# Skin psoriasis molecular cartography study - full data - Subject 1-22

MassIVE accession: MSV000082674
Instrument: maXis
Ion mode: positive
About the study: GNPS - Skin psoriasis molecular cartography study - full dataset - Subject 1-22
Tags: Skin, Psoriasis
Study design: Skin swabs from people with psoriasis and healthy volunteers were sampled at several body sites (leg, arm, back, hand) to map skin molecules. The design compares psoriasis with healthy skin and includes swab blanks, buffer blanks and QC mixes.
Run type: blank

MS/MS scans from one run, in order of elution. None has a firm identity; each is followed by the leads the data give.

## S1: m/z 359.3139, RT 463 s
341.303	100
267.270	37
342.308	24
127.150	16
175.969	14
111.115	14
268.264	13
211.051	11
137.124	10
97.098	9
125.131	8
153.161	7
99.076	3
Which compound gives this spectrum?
The ion is C21H43O4+. A better scan would help confirm this.

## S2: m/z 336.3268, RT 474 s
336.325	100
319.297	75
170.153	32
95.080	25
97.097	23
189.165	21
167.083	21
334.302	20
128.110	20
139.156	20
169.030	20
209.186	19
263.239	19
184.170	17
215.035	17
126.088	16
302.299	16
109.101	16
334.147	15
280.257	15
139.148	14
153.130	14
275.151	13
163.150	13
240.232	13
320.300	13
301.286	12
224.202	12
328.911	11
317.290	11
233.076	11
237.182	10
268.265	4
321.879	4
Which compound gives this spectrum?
Best ion formula, uncertain: C22H42NO+. Much of the strong signal is not assigned to this ion.

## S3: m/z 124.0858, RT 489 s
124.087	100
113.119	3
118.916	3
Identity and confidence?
Best ion formula, uncertain: C6H10N3+. A better scan would help confirm this.

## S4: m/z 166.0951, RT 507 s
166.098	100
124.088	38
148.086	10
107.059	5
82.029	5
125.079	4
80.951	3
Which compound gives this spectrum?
Neutral losses: H2O to 148.086.

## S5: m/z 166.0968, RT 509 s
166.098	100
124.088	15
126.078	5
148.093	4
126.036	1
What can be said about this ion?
Best ion formula, uncertain: C8H12N3O+.
Fragment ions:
m/z 166.098 C8H12N3O+ (precursor)
m/z 124.088 C6H10N3+ (C2H2O lost)

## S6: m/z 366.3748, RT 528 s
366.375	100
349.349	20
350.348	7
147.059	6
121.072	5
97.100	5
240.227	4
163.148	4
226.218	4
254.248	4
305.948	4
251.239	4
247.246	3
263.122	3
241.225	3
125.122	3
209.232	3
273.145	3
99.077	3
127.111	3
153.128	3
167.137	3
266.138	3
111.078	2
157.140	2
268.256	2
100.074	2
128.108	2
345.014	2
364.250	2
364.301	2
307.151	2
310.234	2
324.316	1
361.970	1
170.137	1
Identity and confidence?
Best ion formula, uncertain: C24H48NO+. A better scan would help confirm this.

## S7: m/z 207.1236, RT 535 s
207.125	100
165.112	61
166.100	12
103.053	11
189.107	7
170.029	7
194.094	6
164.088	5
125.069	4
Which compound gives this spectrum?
Likely formula C10H14N4O ([M+H]+, ion C10H15N4O+). A better scan would help confirm this.
Fragment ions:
m/z 207.125 C10H15N4O+ (precursor)
m/z 165.112 C8H13N4+ (C2H2O lost)

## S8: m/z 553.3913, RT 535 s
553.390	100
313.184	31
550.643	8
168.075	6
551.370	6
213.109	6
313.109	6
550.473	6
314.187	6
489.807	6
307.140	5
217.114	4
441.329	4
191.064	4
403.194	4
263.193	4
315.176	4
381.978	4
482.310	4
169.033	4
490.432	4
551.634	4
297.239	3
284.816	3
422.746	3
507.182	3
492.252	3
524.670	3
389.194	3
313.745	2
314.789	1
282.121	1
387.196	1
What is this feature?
Best ion formula, uncertain: C30H58NaO5S+. A better scan would help confirm this.

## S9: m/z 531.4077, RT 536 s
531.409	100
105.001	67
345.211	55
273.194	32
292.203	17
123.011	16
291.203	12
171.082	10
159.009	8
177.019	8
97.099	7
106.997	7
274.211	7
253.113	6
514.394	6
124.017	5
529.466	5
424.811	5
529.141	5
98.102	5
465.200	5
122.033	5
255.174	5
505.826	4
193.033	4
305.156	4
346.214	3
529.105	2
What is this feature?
[M+H]+ of C30H58O5S; probably CCCCCCCCCCCCOC(=O)CCSCCC(=O)OCCCCCCC(O)CCCCC or a near isomer.
Structure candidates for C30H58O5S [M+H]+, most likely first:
Didodecyl 3,3'-sulphinylbispropionate, CCCCCCCCCCCCOC(=O)CC[S+]([O-])CCC(=O)OCCCCCCCCCCCC 0.22
CCCCCCCCCCCCOC(=O)CCSCCC(=O)OCCCCCCC(O)CCCCC 0.10
CCCCCCCCCCCCOC(=O)CCSCC(O)C(=O)OCCCCCCCCCCCC 0.06
not listed 0.62
Fragment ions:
m/z 531.409 C30H59O5S+ (precursor)
m/z 345.211 C18H33O4S+ (C12H26O lost)
m/z 292.203 C18H28O3+•
m/z 255.174 C18H23O+
m/z 123.011 C3H7O3S+
m/z 106.997 C2H3O5+
m/z 105.001 C3H5O2S+

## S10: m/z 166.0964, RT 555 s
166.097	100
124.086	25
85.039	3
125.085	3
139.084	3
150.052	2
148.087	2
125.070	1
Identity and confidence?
Likely formula C8H11N3O ([M+H]+, ion C8H12N3O+).
Structure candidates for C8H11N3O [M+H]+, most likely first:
CC(=O)Nc1ccc(C)c(N)n1 (in silico) 0.08
CC(=O)Nc1cc(C)cc(N)n1 (in silico) 0.04
CC(=O)Nc1nc(N)ccc1C (in silico) 0.03
not listed 0.85
Fragment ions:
m/z 166.097 C8H12N3O+ (precursor)
m/z 148.087 C8H10N3+ (H2O lost)
m/z 125.070 C6H9N2O+ (C2H3N lost)
m/z 124.086 C6H10N3+ (C2H2O lost)
m/z 85.039 C3H5N2O+ (C5H7N lost)

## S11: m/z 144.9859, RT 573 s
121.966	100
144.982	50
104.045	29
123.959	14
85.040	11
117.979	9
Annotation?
Reads as inorganic or metal-containing ion.

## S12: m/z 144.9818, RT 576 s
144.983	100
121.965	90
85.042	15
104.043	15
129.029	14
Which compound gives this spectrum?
Best ion formula, uncertain: C2H7ClO3P+. Much of the strong signal is not assigned to this ion.

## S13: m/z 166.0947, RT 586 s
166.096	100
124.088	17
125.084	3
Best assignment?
Likely formula C8H11N3O ([M+H]+, ion C8H12N3O+).

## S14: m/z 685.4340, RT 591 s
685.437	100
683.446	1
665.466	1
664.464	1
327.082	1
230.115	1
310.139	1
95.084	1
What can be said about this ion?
Best ion formula, uncertain: C42H63NaO4P+. Another ion of the same compound would help confirm this.

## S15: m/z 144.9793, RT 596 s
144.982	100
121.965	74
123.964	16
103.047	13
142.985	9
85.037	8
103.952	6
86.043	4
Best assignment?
Reads as inorganic or metal-containing ion.
